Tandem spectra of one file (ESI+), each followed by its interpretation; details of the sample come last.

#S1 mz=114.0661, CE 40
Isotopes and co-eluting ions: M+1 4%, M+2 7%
{"mzs": [72.045,86.071,110.078,114.066], "intensities": [10,158,6,999], "ion": ["C3H6NO+ (CH2N2 lost)","C3H8N3+ (CO lost)","","precursor"]}
Likely formula C4H7N3O ([M+H]+, ion C4H8N3O+). Confidence 0.79. Elutes at 6.7 min.
Candidates for C4H7N3O [M+H]+, with the chance of each: Creatinine, CN1CC(=O)NC1=N: 30%; something else: 70%

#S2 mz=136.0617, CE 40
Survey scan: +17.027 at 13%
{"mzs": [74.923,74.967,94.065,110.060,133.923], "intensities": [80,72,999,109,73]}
Ion formula probably C5H6N5+. Some main peaks are unassigned, so the spectrum may be mixed. Elutes at 7.1 min.

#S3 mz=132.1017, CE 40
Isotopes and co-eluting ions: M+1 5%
{"mzs": [69.070,86.096,132.102], "intensities": [74,999,25], "ion": ["C5H9+ (CH5NO2 lost)","C5H12N+ (CH2O2 lost)","precursor"]}
[M+H]+ of C6H13NO2; a weak lead is Isoleucine, CCC(C)C(N)C(=O)O or something close to it. Class: Carboxylic acids and derivatives. Confidence 0.53. Elutes at 6.6 min.
Candidates for C6H13NO2 [M+H]+, with the chance of each: Isoleucine, CCC(C)C(N)C(=O)O: 32%; Leucine, CC(C)CC(N)C(=O)O: 9%; Norleucine, CCCCC(N)C(=O)O: 3%; something else: 56%

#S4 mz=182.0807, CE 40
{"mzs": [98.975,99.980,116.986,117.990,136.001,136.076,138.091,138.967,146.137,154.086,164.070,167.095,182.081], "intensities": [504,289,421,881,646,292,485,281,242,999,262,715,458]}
Precursor loses CO to 154.086, CO2 to 138.091. By mass alone: 154.086 C8H12NO2+, 136.076 C8H10NO+. The spectrum may be mixed. Elutes at 7.0 min.

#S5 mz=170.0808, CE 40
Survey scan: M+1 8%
{"mzs": [124.076,134.060,152.071,170.081], "intensities": [28,383,999,81], "ion": ["","C8H8NO+ (2 H2O lost)","C8H10NO2+ (H2O lost)","precursor"]}
[M+H]+ of C8H11NO3; probably pyridoxine, Cc1ncc(CO)c(CO)c1O or a near isomer. Class: Pyridines and derivatives. Confidence 0.85. Elutes at 6.9 min.
Candidates for C8H11NO3 [M+H]+, with the chance of each: pyridoxine, Cc1ncc(CO)c(CO)c1O: 46%; something else: 54%

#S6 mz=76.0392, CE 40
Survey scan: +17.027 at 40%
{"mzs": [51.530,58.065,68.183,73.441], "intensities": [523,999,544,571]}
Ion formula probably C2H6NO2+. This scan alone may not settle the call. Some main peaks are unassigned, so the spectrum may be mixed. Elutes at 7.0 min.

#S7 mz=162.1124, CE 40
{"mzs": [57.034,58.065,101.060,106.086,121.968,144.102], "intensities": [112,208,917,999,104,166], "ion": ["C3H5O+","C3H8N+","C5H9O2+ (C2H7NO lost)","C4H12NO2+ (C3H4O lost)","","C7H14NO2+ (H2O lost)"]}
Ion formula probably C7H16NO3+. Confidence 0.64. The spectrum may be mixed. Elutes at 6.9 min.

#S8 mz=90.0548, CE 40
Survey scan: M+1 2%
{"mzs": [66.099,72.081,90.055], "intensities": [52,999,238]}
Ion formula C3H8NO2+; adduct and structure open. This scan alone may not settle the call. Some main peaks are unassigned, so the spectrum may be mixed. Elutes at 6.7 min.

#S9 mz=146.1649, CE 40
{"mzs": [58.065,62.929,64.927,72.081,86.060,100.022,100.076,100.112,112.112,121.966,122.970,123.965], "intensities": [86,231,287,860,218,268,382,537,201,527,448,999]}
Ion formula C7H20N3+; adduct and structure open. Some main peaks are unassigned, so the spectrum may be mixed. The spectrum may be mixed. Elutes at 7.1 min.

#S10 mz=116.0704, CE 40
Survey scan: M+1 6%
{"mzs": [70.065,116.071], "intensities": [999,273], "ion": ["C4H8N+ (CH2O2 lost)","precursor"]}
[M+H]+ of C5H9NO2; probably Proline, O=C(O)C1CCCN1 or a near isomer. Class: Carboxylic acids and derivatives. Confidence 0.84. Elutes at 6.9 min.
Candidates for C5H9NO2 [M+H]+, with the chance of each: Proline, O=C(O)C1CCCN1: 49%; something else: 51%

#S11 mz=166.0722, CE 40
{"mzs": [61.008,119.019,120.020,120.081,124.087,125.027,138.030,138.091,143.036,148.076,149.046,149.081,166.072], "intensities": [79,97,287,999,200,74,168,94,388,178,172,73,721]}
By mass alone: 120.081 C8H10N+. The spectrum may be mixed. Elutes at 6.7 min.

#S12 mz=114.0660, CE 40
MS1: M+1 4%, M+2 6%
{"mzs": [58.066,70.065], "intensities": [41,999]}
Likely formula C4H7N3O ([M+H]+, ion C4H8N3O+). Elutes at 6.7 min.

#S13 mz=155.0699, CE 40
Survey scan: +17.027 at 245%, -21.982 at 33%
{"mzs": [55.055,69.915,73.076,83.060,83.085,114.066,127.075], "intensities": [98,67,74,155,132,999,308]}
Ion formula probably C8H11O3+. This scan alone may not settle the call. Elutes at 6.8 min.

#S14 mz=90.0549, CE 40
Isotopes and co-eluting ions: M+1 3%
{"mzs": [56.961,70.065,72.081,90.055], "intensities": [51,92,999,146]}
Ion formula C3H8NO2+; adduct and structure open. Some main peaks are unassigned, so the spectrum may be mixed. Elutes at 7.1 min.

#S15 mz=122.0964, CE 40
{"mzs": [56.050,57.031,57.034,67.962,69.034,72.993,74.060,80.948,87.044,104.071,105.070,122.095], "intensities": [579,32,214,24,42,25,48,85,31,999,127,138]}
Ion formula C8H12N+; adduct and structure open. The spectrum may be mixed. Elutes at 6.6 min.

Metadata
Species: Mus musculus
Instrument: Thermo Q Exactive Plus Orbitrap
Sample: material: bone marrow-derived macrophages; treatment: untreated; genotype: wild type; chromatography: HILIC; XBridge Amide (100 x 4.6mm, 3.5um)
Project: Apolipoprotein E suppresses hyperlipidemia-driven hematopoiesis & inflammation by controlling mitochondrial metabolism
